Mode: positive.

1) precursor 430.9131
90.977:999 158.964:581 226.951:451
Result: Likely salt cluster ion: C6H6O12Na7+. Estimated probability 0.84. Elutes at 6.7 min.

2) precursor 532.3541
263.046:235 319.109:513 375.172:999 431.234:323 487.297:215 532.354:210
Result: Ion formula probably C24H54NO9S+. This scan alone may not settle the call. Elutes at 6.1 min.

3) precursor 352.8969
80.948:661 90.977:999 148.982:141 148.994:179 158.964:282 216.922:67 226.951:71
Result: Likely inorganic or metal-containing ion. Estimated probability 0.80. Elutes at 7.0 min.

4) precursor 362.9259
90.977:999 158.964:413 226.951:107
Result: Likely salt cluster ion: C5H5O10Na6+. Estimated probability 0.94. Elutes at 6.7 min.

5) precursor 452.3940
89.060:999 107.070:40[C4H11O3+] 133.086:658 151.096:51[C6H15O4+] 177.112:71 195.122:37 239.149:600[C10H23O6+]
Result: Likely CCCCCCCCCCCCCCOCCOCCOCCOCCOCCO or a close isomer (C24H50O6, [M+NH4]+). Class: Organooxygen compounds. Estimated probability 0.75. Elutes at 6.3 min.
Candidates for C24H50O6 [M+NH4]+, with the chance of each: 0.75 CCCCCCCCCCCCCCOCCOCCOCCOCCOCCO; 0.25 something else

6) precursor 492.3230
251.047:603[C12H12O4P+] 307.109:694[C16H20O4P+] 363.172:999[C20H28O4P+] 419.234:278[C24H36O4P+ (loss of C4H11N)] 475.295:84[C28H44O4P+ (loss of NH3)]
Result: [M+NH4]+ of C28H43O4P; best candidate, uncertain: bis(2,4-ditert-butylphenyl) hydrogen phosphate, CC(C)(C)c1ccc(OP(=O)(O)Oc2ccc(C(C)(C)C)cc2C(C)(C)C)c(C(C)(C)C)c1. Class: Organic phosphoric acids and derivatives. Estimated probability 0.64. Elutes at 6.3 min.
Candidates for C28H43O4P [M+NH4]+, with the chance of each: 0.64 bis(2,4-ditert-butylphenyl) hydrogen phosphate, CC(C)(C)c1ccc(OP(=O)(O)Oc2ccc(C(C)(C)C)cc2C(C)(C)C)c(C(C)(C)C)c1; 0.04 bis(2,6-ditert-butylphenyl) hydrogen phosphate, CC(C)(C)c1cccc(C(C)(C)C)c1OP(=O)(O)Oc1c(C(C)(C)C)cccc1C(C)(C)C; 0.03 bis(3,5-ditert-butylphenyl) hydrogen phosphate, CC(C)(C)c1cc(OP(=O)(O)Oc2cc(C(C)(C)C)cc(C(C)(C)C)c2)cc(C(C)(C)C)c1; 0.29 something else

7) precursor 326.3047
79.054:41[C6H7+] 80.948:74 81.070:204[C6H9+] 82.113:40 83.086:271[C6H11+] 93.070:51[C7H9+] 95.085:169[C7H11+] 97.101:86[C7H13+] 107.085:77[C8H11+] 109.101:72[C8H13+] 121.101:185[C9H13+] 135.117:176[C10H15+] 149.133:41[C11H17+] 166.890:46 272.249:58[C20H32+•] 308.295:305[C20H38NO+ (loss of H2O)] 309.278:465[C20H37O2+ (loss of NH3)] 326.305:999[precursor]
Result: Tentatively the lipid NAE 18:1 (C20H39NO2, [M+H]+). Estimated probability 0.52. Elutes at 6.0 min.

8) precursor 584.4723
87.044:43[C4H7O2+] 89.060:999[C4H9O2+] 133.086:569[C6H13O3+] 177.112:145[C8H17O4+] 219.102:101[C13H15O3+] 371.227:329[C16H35O9+]
Result: [M+NH4]+ of C30H62O9; a weak lead is CCCCCCCCCCCCCCOCCOCCOCCOCCOCCOCCOCCOCCO or something close to it. Class: Organooxygen compounds. Estimated probability 0.60. Elutes at 6.3 min.
Candidates for C30H62O9 [M+NH4]+, with the chance of each: 0.60 CCCCCCCCCCCCCCOCCOCCOCCOCCOCCOCCOCCOCCO; 0.40 something else

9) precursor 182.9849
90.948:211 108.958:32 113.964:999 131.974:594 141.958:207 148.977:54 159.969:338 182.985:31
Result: Likely inorganic or metal-containing ion. Estimated probability 0.80. Elutes at 6.1 min.

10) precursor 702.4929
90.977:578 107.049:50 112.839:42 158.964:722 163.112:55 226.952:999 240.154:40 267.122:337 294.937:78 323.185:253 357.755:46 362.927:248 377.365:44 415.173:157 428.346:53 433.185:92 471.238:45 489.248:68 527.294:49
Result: Ion formula probably C41H68NO8+. Much of the strong signal is not assigned to this ion. Elutes at 6.4 min.

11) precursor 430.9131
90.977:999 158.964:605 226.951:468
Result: Likely salt cluster ion: C6H6O12Na7+. Estimated probability 0.84. Elutes at 6.9 min.

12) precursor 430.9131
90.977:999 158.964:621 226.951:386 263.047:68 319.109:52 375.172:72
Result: Likely salt cluster ion: C6H6O12Na7+. Estimated probability 0.84. Elutes at 6.2 min.

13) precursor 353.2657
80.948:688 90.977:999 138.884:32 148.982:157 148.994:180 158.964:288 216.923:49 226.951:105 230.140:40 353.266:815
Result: Ion formula probably C19H38NaO4+. This scan alone may not settle the call. Much of the strong signal is not assigned to this ion. Elutes at 6.3 min.

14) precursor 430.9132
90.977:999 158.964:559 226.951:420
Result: Likely salt cluster ion: C6H6O12Na7+. Estimated probability 0.84. Elutes at 6.5 min.

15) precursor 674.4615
83.049:106[C5H7O+] 101.060:47[C5H9O2+] 107.049:152[C7H7O+ hydroxybenzyl] 149.059:132[C9H9O2+] 161.081:74[C7H13O4+] 163.112:295[C11H15O+] 219.175:144[C15H23O+ (*Cc1cc(C(C)(C)C)c(O)c(C(C)(C)C)c1)] 259.169:46[C17H23O2+] 260.173:62 267.122:999[C14H19O5+] 323.185:915[C18H27O5+] 379.248:39 415.175:371 433.185:166[C23H29O8+] 471.237:258 489.248:180[C27H37O8+] 527.299:331 545.312:60[C31H45O8+] 583.362:44
Result: Likely CC(C)(C)c1cc(CCC(=O)OCC(CO)(CO)COC(=O)CCc2cc(C(C)(C)C)c(O)c(C(C)(C)C)c2)cc(C(C)(C)C)c1O (C39H60O8, [M+NH4]+). Class: Benzene and substituted derivatives. Estimated probability 0.77. Elutes at 6.4 min.
Candidates for C39H60O8 [M+NH4]+, with the chance of each: 0.77 CC(C)(C)c1cc(CCC(=O)OCC(CO)(CO)COC(=O)CCc2cc(C(C)(C)C)c(O)c(C(C)(C)C)c2)cc(C(C)(C)C)c1O; 0.23 something else

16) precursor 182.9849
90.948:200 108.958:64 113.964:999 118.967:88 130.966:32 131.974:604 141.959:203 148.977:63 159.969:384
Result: Likely inorganic or metal-containing ion. Estimated probability 0.80. Elutes at 6.5 min.

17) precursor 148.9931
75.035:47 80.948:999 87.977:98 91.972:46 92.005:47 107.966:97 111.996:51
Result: Likely inorganic or metal-containing ion. Estimated probability 0.80. Elutes at 6.1 min.

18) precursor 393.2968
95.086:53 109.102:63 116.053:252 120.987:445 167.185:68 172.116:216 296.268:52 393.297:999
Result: Ion formula probably C22H42NaO4+. This scan alone may not settle the call. Elutes at 6.8 min.

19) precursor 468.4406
81.070:43[C6H9+] 84.081:52[C5H10N+] 85.065:79[C5H9O+] 102.091:260[C5H12NO+] 123.117:55[C9H15+] 311.294:718[C20H39O2+] 328.321:118[C20H42NO2+] 368.352:935[C23H46NO2+] 468.441:999[precursor]
Result: Likely CCCCCCCCCCCCCCCCCC(=O)OCCN1C(C)(C)CC(O)CC1(C)C or a close isomer (C29H57NO3, [M+H]+). Class: Fatty Acyls. Estimated probability 0.71. Elutes at 6.3 min.
Candidates for C29H57NO3 [M+H]+, with the chance of each: 0.71 CCCCCCCCCCCCCCCCCC(=O)OCCN1C(C)(C)CC(O)CC1(C)C; 0.29 something else

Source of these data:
Organism: Homo sapiens
Instrument: Q Exactive
Material: tooth powder
Extract: methanol-water (1:1)
Method: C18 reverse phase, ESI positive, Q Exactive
Clinical group: no disease reported
Title: phase2 1000 teeth
Tags: Teeth, Stains
